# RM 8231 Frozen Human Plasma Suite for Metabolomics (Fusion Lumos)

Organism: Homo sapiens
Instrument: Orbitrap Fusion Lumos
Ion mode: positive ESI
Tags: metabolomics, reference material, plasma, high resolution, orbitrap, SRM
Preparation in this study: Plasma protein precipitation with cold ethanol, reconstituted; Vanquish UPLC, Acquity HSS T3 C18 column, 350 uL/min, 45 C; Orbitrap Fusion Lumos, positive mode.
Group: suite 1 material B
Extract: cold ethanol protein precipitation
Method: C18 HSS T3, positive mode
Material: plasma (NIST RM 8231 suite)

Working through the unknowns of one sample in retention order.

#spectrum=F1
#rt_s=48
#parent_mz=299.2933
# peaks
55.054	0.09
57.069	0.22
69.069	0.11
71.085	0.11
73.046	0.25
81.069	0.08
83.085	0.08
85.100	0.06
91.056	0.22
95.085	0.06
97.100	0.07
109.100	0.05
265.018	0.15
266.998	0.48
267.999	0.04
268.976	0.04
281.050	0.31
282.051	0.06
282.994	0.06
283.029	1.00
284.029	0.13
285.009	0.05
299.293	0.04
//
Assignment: Likely formula C19H38O2 ([M+H]+, ion C19H39O2+).

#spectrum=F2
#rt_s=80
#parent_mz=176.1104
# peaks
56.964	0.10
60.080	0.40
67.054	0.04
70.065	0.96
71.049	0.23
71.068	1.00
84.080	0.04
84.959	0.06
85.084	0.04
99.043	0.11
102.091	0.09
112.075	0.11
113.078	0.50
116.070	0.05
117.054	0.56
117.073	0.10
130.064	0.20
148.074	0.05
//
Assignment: Likely formula C7H14N2O3 ([M+H]+, ion C7H15N2O3+). Class: Carboxylic acids and derivatives. The selected precursor is its M+1 isotope peak. Confidence 0.90.

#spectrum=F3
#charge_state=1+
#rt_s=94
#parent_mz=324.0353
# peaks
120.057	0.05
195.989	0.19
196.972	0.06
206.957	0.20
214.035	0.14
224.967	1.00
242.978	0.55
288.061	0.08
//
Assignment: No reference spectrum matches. Tentative formulas, best first: C8H17NNaO7P2+ (score 0.16, explains 86%).
